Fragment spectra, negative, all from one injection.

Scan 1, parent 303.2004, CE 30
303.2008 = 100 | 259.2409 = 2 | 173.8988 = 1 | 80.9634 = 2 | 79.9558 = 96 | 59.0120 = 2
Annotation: Candidate ion formulas, none certain: C16H31O3S- (score 0.20, explains 84%). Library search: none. Observed at 13.5 min.

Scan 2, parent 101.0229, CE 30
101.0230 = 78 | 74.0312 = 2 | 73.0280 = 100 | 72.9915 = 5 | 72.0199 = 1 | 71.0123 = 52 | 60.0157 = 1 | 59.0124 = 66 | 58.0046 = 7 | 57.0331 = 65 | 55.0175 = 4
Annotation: Mass differences fit CO to 73.0280, CH2O to 71.0123, C2H2O to 59.0124, CO2 to 57.0331. Low-mass fragments fit 73.0280 C3H5O2-, 71.0123 C3H3O2-, 59.0124 C2H3O2-, 57.0331 C3H5O-. No formula scored well. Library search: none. Observed at 13.4 min.

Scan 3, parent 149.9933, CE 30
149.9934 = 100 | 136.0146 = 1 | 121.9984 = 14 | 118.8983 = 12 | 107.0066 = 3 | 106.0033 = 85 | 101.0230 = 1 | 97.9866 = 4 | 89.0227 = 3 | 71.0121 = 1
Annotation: Ion C5N3O3-, likely [M-H]- of C5HN3O3; structure open. Observed at 13.5 min.
Structure candidates for C5HN3O3 [M-H]-, most likely first: 6% [1,3]oxazolo[5,4-d]pyrimidine-2,5-dione, O=C1N=CC2=NC(=O)OC2=N1; 5% [1,2]oxazolo[3,4-d]pyridazine-3,7-dione, O=C1N=NC=C2C(=O)ON=C12; 89% none of these
Assigned peaks: 149.9934 = C5N3O3- (precursor); 121.9984 = C4N3O2- (loss of CO); 106.0033 = C4N3O- (loss of CO2)

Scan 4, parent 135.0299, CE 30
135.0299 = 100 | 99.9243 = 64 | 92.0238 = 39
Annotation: Ion formula probably C5H3N4O-. The spectrum may be mixed. Observed at 13.5 min.

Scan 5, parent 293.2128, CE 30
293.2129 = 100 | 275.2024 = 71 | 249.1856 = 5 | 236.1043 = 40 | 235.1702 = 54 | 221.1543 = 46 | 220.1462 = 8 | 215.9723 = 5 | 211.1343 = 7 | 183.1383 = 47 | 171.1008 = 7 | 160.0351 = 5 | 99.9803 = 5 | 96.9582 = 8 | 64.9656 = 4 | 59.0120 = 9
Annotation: Mass differences fit H2O to 275.2024. Low-mass fragments fit 59.0120 C2H3O2-. Candidate ion formulas, none certain: C15H33O3S- (score 0.08, explains 46%). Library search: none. Observed at 13.5 min.

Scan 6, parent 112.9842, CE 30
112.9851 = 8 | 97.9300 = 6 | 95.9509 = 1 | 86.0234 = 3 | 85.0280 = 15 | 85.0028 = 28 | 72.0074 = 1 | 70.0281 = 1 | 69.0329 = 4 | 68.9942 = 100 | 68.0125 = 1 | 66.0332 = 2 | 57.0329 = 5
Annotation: [M-H]- of C2HF3O2, probably Trifluoroacetic acid, O=C(O)C(F)(F)F. Class: Carboxylic acids and derivatives. This scan alone may not settle the call. Observed at 13.5 min.
Structure candidates for C2HF3O2 [M-H]-, most likely first: 77% Trifluoroacetic acid, O=C(O)C(F)(F)F; 23% none of these
Assigned peaks: 112.9851 = C2F3O2- (precursor); 68.9942 = CF3- (loss of CO2)

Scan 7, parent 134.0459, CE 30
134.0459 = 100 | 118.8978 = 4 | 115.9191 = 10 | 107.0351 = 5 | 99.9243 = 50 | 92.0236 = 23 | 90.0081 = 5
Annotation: Ion formula C5H4N5-; adduct and structure open. Observed at 13.5 min.

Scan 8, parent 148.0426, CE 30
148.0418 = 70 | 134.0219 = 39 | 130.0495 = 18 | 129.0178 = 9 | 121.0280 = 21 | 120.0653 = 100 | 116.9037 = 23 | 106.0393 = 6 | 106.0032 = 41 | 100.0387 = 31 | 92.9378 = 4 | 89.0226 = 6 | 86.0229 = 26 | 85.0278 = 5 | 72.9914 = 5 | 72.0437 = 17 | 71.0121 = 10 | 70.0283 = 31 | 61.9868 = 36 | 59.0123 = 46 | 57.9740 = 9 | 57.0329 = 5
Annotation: Mass differences fit CH4S to 100.0387. Low-mass fragments fit 86.0229 C3H4NO2-, 72.0437 C3H6NO-, 71.0121 C3H3O2-, 70.0283 C3H4NO-, 59.0123 C2H3O2-. No formula scored well. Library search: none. Observed at 13.5 min.

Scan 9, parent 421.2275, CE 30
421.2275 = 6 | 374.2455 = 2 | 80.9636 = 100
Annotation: Ion formula probably C20H37O7S-. Class: Fatty Acyls. Observed at 13.5 min.
Structure candidates for C20H38O7S [M-H]-, most likely first: 21% Docusate, CCCCC(CC)COC(=O)CC(C(=O)OCC(CC)CCCC)S(=O)(=O)O; 5% 1,4-dioctoxy-1,4-dioxobutane-2-sulfonic acid, CCCCCCCCOC(=O)CC(C(=O)OCCCCCCCC)S(=O)(=O)O; 74% none of these
Assigned peaks: 80.9636 = HO3S-

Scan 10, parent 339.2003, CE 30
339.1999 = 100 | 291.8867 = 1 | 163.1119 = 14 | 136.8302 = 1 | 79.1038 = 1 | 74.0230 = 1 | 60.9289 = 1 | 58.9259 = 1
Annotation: Candidate ion formulas, none certain: C15H31O8- (score 0.63, explains 44%). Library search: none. Observed at 13.5 min.

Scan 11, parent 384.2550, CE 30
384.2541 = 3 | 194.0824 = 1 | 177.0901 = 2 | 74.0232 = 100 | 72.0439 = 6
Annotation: Likely the lipid FA 22:6 amide of glycine (C24H35NO3, [M-H]-). This scan alone may not settle the call. Observed at 13.4 min.
Assigned peaks: 384.2541 = C24H34NO3- (precursor); 74.0232 = C2H4NO2-; 72.0439 = C3H6NO-

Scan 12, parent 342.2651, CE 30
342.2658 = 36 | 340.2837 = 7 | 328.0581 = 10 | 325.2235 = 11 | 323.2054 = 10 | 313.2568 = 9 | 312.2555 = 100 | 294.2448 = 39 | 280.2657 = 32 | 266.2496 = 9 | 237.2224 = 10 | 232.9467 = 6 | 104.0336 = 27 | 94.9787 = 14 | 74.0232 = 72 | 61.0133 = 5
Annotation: Low-mass fragments fit 104.0336 C3H6NO3-, 74.0232 C2H4NO2-. Commonly read as 74.0232 (glycinate), though other structures fit. No formula scored well. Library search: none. Observed at 13.4 min.

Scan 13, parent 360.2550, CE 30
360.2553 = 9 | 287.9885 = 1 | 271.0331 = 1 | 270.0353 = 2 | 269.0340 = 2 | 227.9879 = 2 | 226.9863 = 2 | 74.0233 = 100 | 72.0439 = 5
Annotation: Low-mass fragments fit 74.0233 C2H4NO2-, 72.0439 C3H6NO-. Commonly read as 74.0233 (glycinate), though other structures fit. Candidate ion formulas, none certain: C22H34NO3- (score 0.49, explains 62%). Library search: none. Observed at 13.5 min.

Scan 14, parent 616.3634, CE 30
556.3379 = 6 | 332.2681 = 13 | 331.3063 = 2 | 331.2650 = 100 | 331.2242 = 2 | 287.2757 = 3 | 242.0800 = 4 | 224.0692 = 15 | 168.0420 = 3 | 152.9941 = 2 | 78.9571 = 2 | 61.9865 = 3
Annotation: Ion formula C31H55NO9P-; adduct and structure open. Observed at 13.4 min.

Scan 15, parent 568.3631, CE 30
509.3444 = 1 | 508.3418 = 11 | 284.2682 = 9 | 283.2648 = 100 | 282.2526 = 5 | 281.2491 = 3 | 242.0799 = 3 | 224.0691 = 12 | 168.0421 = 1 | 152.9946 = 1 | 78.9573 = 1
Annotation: Ion formula C27H55NO9P-; adduct and structure open. Observed at 13.4 min.

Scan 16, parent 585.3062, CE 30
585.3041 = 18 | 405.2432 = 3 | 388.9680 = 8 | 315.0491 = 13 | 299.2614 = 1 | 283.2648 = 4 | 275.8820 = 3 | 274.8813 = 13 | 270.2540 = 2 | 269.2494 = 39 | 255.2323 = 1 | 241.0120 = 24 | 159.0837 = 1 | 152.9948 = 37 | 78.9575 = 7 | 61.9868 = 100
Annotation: Ion formula C26H50O12P-; adduct and structure open. This scan alone may not settle the call. Observed at 13.4 min.

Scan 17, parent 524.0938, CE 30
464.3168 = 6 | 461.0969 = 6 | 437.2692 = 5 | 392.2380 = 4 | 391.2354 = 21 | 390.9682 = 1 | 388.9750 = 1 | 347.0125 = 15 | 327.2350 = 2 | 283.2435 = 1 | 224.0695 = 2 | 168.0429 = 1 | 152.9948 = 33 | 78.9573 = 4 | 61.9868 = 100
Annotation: Candidate ion formulas, none certain: C22H23NO12P- (score 0.21, explains 68%). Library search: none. Observed at 13.4 min.

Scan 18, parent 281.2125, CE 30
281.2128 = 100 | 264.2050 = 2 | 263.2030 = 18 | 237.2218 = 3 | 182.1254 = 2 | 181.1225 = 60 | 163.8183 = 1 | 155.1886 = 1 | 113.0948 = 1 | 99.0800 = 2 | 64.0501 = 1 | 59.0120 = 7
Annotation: Candidate ion formulas, none certain: C17H29O3- (score 0.90, explains 64%). The first would be C17H30O3 as [M-H]-. Under C17H29O3-: assigned ions: 237.2218 C16H29O-, 181.1225 C11H17O2-, 59.0120 C2H3O2-. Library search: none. Observed at 13.4 min.

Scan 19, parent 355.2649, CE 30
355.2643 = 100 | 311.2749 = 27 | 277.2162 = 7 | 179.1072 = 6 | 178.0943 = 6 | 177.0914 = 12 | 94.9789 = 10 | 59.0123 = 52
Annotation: Mass differences fit CO2 to 311.2749, C6H6 to 277.2162. Candidate ion formulas, none certain: C21H39O2S- (score 0.65, explains 79%). The first would be C21H40O2S as [M-H]-. Under C21H39O2S-: fragments: 311.2749 C20H39S-, 179.1072 C11H15O2-, 59.0123 C2H3O2-. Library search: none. Observed at 13.5 min.

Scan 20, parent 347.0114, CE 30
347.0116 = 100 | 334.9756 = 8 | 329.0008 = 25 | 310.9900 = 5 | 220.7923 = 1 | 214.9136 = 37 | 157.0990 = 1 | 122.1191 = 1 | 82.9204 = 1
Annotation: Mass differences fit H2O to 329.0008, 2 H2O to 310.9900. No formula scored well. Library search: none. Observed at 13.4 min.

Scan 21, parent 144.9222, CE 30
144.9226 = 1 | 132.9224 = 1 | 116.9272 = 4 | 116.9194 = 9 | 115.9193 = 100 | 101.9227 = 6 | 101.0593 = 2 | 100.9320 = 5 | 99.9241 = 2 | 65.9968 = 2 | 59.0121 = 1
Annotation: Reads as inorganic or metal-containing ion. Observed at 13.4 min.

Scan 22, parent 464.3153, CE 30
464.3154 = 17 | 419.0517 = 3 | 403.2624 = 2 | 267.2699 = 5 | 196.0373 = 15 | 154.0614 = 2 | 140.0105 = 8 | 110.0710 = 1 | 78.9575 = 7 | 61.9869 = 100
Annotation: Ion formula probably C23H47NO6P-. The spectrum may be mixed. Observed at 13.5 min.
Assigned peaks: 464.3154 = C23H47NO6P- (precursor); 140.0105 = C2H7NO4P-; 78.9575 = O3P-

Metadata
Source: Mus musculus
MS platform: Thermo Q Exactive Orbitrap
Sample: method: negative mode; treatment: unilateral ischemia-reperfusion (UIR); strain: C57BL/6; time: day 21 after surgery; material: kidney; surgery: UIR
Project: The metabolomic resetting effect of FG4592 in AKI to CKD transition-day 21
